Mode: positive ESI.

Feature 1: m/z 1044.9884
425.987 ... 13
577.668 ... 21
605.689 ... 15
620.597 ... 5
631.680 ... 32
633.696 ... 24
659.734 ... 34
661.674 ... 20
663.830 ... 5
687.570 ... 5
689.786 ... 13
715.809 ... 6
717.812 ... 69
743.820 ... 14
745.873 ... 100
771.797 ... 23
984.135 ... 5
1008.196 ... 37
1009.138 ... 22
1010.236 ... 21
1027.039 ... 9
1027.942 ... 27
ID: Best ion formula, uncertain: C67H130NO6+. Retention 4457 s.

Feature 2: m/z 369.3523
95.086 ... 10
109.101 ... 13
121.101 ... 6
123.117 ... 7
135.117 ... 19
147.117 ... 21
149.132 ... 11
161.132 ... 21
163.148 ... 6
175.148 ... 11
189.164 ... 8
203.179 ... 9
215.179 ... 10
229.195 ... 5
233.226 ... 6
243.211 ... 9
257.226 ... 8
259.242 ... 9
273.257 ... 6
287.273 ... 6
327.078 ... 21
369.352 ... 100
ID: Assigned ions: 161.132 C12H17+, 147.117 C11H15+, 135.117 C10H15+. The ion is C27H45+. Likely class: Steroids and steroid derivatives. (p = 1.00). Retention 4508 s.

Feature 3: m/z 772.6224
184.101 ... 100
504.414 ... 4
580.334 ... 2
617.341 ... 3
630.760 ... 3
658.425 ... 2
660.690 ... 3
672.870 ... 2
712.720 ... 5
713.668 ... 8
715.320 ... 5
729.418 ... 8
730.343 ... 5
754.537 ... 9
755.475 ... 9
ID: Tentatively the lipid PC 36:0 (C44H88NO8P, [M+H-H2O]+). (p = 0.56). Retention 4826 s.

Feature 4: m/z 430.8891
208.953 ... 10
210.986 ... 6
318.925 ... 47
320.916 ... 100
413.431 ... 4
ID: Reads as inorganic or metal-containing ion. (p = 0.65). Retention 4868 s.

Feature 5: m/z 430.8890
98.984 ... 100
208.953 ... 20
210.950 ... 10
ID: Reads as inorganic or metal-containing ion. (p = 0.80). Retention 4929 s.

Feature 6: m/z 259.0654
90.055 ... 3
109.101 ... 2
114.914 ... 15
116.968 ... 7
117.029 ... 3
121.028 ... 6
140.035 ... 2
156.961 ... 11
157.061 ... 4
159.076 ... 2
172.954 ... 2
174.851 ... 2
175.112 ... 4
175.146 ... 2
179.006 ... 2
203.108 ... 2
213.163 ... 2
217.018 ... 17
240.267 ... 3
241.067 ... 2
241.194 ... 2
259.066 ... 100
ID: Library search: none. No confident formula. Neutral losses: C3H6 to 217.018. Fragments with one fitting formula: 159.076 C6H11N2O3+. Retention 4945 s.

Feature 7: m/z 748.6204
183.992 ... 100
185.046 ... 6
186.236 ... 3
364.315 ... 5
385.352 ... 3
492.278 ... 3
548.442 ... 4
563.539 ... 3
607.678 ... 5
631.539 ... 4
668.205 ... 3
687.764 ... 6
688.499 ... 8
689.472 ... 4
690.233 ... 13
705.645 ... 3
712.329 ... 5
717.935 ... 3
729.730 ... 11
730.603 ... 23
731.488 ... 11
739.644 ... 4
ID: Best ion formula, uncertain: C42H87NO7P+. Retention 4948 s.

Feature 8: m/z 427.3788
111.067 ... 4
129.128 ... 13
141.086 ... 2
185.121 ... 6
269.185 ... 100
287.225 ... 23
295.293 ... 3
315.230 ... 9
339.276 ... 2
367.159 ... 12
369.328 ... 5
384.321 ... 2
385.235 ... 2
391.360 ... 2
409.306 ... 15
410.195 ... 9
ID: The ion is C26H51O4+. This scan alone may not settle the call. Some main peaks are unassigned, so the spectrum may be mixed. Retention 4969 s.

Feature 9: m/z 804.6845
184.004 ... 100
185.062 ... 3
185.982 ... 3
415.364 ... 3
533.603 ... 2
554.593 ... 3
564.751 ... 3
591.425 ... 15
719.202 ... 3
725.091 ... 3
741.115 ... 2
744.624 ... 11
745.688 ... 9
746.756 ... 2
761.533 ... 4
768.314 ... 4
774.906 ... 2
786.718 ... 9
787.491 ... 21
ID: Best ion formula, uncertain: C46H95NO7P+. This scan alone may not settle the call. Retention 4986 s.

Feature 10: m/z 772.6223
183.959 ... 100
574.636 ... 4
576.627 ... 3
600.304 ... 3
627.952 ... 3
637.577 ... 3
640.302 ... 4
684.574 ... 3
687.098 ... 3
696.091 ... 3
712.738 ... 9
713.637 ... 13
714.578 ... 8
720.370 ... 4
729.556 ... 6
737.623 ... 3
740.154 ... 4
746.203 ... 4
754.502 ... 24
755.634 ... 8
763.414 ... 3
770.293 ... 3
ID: Best ion formula, uncertain: C44H87NO7P+. Retention 5023 s.

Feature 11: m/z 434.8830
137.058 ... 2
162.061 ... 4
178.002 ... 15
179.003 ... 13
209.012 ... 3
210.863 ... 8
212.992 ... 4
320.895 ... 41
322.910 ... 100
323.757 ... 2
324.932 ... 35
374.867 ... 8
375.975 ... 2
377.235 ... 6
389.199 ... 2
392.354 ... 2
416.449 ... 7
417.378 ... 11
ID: Reads as inorganic or metal-containing ion. This scan alone may not settle the call. (p = 0.78). Retention 5153 s.

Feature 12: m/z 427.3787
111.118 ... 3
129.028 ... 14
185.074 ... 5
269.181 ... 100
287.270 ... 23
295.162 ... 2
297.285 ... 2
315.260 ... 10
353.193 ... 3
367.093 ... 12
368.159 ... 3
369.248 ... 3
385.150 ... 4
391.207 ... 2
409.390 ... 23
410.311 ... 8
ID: The ion is C26H51O4+. This scan alone may not settle the call. Some main peaks are unassigned, so the spectrum may be mixed. Retention 5223 s.

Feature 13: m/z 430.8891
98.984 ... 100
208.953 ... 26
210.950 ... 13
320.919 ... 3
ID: Reads as inorganic or metal-containing ion. (p = 0.80). Retention 5247 s.

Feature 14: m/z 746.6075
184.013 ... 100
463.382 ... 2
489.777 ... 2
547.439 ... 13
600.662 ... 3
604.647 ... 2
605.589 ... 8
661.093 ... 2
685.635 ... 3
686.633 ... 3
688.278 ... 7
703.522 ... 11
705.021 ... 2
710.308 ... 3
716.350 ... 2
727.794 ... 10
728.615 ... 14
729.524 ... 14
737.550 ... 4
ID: Best ion formula, uncertain: C42H85NO7P+. Likely class: Glycerophospholipids. (p = 0.58). Retention 5303 s.

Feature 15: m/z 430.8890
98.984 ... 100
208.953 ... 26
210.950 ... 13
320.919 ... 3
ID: Reads as inorganic or metal-containing ion. (p = 0.80). Retention 5310 s.

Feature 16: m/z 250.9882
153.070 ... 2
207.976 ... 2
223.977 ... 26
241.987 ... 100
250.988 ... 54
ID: Reads as inorganic or metal-containing ion. (p = 0.80). Retention 5352 s.

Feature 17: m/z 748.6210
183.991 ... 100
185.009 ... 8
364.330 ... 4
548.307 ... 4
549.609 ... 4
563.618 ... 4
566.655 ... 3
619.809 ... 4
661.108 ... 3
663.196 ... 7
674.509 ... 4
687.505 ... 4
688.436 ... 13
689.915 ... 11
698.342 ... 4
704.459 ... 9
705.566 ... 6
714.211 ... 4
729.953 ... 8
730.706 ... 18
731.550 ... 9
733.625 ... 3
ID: Best ion formula, uncertain: C42H87NO7P+. Retention 5354 s.

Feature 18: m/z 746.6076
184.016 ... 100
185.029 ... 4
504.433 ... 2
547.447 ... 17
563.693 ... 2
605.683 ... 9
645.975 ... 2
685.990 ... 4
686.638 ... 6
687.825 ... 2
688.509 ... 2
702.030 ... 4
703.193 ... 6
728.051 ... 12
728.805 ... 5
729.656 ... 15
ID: Main product ions: 547.447 C31H64O5P+, 184.016 C7H7NO3P+. Best ion formula, uncertain: C42H85NO7P+. (p = 0.54). Retention 5367 s.

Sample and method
Source: Homo sapiens
Acquired on: LTQ Orbitrap Velos
Treatment: mock infection
Method: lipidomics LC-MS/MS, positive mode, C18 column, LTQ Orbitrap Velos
Strain: Calu-3
Time: 36 h
Extract: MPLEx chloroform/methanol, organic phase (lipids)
Material: cultured lung cells, lipid extract
Project: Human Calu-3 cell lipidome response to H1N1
